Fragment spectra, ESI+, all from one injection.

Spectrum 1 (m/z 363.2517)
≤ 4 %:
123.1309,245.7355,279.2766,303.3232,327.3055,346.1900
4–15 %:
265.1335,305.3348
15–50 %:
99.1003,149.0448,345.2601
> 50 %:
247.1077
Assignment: Ion formula C22H35O4+; adduct and structure open. This scan alone may not settle the call. Much of the strong signal is not assigned to this ion. Retention 1715 s.

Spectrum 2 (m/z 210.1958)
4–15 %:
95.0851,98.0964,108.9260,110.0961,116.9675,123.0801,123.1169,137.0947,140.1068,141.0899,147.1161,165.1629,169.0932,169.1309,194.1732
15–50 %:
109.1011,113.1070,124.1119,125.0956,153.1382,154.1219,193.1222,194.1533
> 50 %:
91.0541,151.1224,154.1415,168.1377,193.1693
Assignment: C12H24N3+; most likely C12H23N3 as [M+H]+. No structure assigned. This scan alone may not settle the call. Estimated probability 0.79. Retention 1724 s.
Peaks:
  193.1693 C12H21N2+ loss of NH3
  153.1382 C9H17N2+ loss of C3H7N
  151.1224 C9H15N2+ loss of C3H9N
  124.1119 C8H14N+ loss of C4H10N2
  123.1169 C9H15+ loss of C3H9N3
  113.1070 C6H13N2+ loss of C6H11N
  110.0961 C7H12N+
  109.1011 C8H13+
  98.0964 C6H12N+
  95.0851 C7H11+
  91.0541 C7H7+

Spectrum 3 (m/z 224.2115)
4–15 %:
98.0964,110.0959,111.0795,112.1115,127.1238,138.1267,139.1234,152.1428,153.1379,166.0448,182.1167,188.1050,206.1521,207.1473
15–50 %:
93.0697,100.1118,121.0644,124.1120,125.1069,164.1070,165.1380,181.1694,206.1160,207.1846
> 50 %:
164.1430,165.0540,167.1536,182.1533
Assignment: Best ion formula, uncertain: C13H26N3+. This spectrum alone may not be enough to confirm it. Estimated probability 0.79. Retention 1734 s.
Peaks:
  207.1846 C13H23N2+ loss of NH3
  181.1694 C11H21N2+ loss of C2H5N
  167.1536 C10H19N2+ loss of C3H7N
  165.1380 C10H17N2+ loss of C3H9N
  164.1430 C11H18N+ loss of C2H8N2
  153.1379 C9H17N2+ loss of C4H9N
  152.1428 C10H18N+ loss of C3H8N2
  139.1234 C8H15N2+ loss of C5H11N
  138.1267 C9H16N+ loss of C4H10N2
  125.1069 C7H13N2+ loss of C6H13N
  124.1120 C8H14N+
  112.1115 C7H14N+
  110.0959 C7H12N+
  100.1118 C6H14N+
  98.0964 C6H12N+
  93.0697 C7H9+

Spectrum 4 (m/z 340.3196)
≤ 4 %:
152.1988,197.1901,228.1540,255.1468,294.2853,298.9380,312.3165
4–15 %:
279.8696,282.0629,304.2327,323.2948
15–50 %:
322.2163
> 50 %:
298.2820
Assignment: Best ion formula, uncertain: C21H42NO2+. Much of the strong signal is not assigned to this ion. Retention 1753 s.

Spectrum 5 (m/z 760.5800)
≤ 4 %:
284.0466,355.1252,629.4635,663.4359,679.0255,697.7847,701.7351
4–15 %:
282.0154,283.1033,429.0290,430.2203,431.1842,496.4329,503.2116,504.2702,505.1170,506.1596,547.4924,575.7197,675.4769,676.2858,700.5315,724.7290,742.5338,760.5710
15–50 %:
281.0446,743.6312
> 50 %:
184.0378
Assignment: Best ion formula, uncertain: C42H83NO8P+. Retention 1754 s.

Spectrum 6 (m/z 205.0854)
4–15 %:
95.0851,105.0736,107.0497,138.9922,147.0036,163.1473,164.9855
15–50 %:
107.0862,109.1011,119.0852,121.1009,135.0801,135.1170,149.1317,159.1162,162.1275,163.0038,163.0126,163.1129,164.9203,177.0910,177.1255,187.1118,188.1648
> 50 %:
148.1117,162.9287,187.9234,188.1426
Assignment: Best ion formula, uncertain: C12H13O3+. This spectrum alone may not be enough to confirm it. Retention 1757 s.

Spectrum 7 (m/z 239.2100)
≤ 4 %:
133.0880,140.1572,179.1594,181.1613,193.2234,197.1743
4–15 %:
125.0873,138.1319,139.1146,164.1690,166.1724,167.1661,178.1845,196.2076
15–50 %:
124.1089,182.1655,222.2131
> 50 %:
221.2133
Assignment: Ion formula C14H27N2O+; adduct and structure open. This scan alone may not settle the call. Much of the strong signal is not assigned to this ion. Retention 1761 s.

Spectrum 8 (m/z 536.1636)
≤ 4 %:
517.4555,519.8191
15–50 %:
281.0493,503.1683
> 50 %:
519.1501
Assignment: Reads as siloxane background ion. This scan alone may not settle the call. Estimated probability 0.93. Retention 1763 s.

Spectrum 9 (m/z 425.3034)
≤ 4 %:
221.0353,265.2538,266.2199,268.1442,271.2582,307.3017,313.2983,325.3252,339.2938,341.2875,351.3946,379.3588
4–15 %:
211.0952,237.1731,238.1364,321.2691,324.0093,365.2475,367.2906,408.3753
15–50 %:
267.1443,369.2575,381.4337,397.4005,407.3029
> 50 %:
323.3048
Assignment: Best ion formula, uncertain: C28H41O3+. This scan alone may not settle the call. Much of the strong signal is not assigned to this ion. Retention 1770 s.

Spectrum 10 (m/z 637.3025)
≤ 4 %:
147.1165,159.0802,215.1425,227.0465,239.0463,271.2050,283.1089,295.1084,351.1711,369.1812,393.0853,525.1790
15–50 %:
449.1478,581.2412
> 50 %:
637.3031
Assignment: Best ion formula, uncertain: C33H51O8P2+. Estimated probability 0.61. Retention 1777 s.
Structure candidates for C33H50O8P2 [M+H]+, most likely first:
  CC(C)(C)c1ccc(OP2(=O)OCC3(CO2)COP(=O)(Oc2ccc(C(C)(C)C)cc2C(C)(C)C)OC3)c(C(C)(C)C)c1 41%
  none of these 59%
Peaks:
  637.3031 precursor
  581.2412 C29H43O8P2+ loss of C4H8
  525.1790 C25H35O8P2+
  449.1478 C19H31O8P2+
  393.0853 C15H23O8P2+
  369.1812 C19H30O5P+
  295.1084 C15H20O4P+
  271.2050 C19H27O+
  239.0463 C11H12O4P+
  215.1425 C15H19O+
  147.1165 C11H15+

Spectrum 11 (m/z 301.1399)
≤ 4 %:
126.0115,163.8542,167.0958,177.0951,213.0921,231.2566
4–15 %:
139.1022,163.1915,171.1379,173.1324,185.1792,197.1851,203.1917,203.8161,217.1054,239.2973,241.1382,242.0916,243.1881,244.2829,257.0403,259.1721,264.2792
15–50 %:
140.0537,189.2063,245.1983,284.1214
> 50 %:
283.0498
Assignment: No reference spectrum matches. Formula: undetermined. Small ions: 173.1324 C13H17+, 171.1379 C10H19O2+. Retention 1802 s.

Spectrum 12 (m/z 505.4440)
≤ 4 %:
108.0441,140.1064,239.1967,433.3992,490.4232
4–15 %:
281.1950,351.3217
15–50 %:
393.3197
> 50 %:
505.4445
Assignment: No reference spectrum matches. Formula candidates: C29H61O6+, score 0.43. Retention 1803 s.

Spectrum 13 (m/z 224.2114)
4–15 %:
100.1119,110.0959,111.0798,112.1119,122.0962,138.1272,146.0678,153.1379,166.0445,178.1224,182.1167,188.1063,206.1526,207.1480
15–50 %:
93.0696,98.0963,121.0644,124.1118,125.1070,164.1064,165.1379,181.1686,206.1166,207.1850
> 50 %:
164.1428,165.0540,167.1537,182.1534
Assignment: Best ion formula, uncertain: C13H26N3+. This spectrum alone may not be enough to confirm it. Retention 1811 s.

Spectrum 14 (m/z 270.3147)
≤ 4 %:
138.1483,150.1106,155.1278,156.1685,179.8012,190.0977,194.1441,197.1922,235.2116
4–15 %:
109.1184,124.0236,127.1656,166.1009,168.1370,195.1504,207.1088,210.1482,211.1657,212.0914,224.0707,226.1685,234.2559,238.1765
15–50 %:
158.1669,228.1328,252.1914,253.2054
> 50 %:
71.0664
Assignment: Best ion formula, uncertain: C18H40N+. Much of the strong signal is not assigned to this ion. Retention 1816 s.

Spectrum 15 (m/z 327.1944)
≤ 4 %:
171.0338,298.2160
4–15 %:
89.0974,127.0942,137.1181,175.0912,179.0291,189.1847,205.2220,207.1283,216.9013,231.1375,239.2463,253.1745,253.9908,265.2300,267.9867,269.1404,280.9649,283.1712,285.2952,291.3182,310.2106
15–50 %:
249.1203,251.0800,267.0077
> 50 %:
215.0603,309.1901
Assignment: Best ion formula, uncertain: C21H27O3+. Much of the strong signal is not assigned to this ion. Retention 1818 s.

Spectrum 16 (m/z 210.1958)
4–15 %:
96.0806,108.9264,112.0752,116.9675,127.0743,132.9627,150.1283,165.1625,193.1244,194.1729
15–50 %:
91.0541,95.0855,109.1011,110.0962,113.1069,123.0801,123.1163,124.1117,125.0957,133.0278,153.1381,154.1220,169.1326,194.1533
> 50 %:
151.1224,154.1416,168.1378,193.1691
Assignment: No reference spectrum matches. Formula: undetermined. Losses from the precursor: NH3 to 193.1691, C3H9N to 151.1224. Small ions: 165.1625 C12H21+, 153.1381 C9H17N2+, 151.1224 C9H15N2+, 124.1117 C8H14N+, 123.1163 C9H15+, 113.1069 C6H13N2+, 110.0962 C7H12N+, 109.1011 C8H13+, 96.0806 C6H10N+, 95.0855 C7H11+. Retention 1821 s.

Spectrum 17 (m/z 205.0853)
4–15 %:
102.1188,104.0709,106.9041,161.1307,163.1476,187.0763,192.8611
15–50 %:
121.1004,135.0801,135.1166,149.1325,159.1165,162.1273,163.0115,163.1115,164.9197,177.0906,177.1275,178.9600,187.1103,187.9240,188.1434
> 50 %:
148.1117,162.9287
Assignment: Best ion formula, uncertain: C12H13O3+. This spectrum alone may not be enough to confirm it. Retention 1824 s.

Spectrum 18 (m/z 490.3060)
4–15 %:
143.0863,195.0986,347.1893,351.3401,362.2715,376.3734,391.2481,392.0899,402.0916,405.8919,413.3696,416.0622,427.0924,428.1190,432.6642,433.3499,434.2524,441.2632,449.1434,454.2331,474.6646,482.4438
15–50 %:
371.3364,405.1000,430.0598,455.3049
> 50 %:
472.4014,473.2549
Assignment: Best ion formula, uncertain: C28H45NO4P+. This ion alone may not settle the call. Much of the strong signal is not assigned to this ion. Retention 1841 s.

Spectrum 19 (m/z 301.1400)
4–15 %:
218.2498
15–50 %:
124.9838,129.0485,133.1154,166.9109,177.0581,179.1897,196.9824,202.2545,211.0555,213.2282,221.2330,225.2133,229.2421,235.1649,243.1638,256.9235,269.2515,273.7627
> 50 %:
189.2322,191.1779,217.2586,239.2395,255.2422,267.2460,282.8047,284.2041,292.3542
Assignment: Best ion formula, uncertain: C16H22NaO4+. Retention 1868 s.

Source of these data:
Organism or sample type: Homo sapiens
Acquired on: LTQ Orbitrap Velos
Treatment: mock infection
Material: primary human airway epithelial cells
Extract: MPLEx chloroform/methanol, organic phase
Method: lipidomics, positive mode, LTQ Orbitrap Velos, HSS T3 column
Time: 12 h
Study: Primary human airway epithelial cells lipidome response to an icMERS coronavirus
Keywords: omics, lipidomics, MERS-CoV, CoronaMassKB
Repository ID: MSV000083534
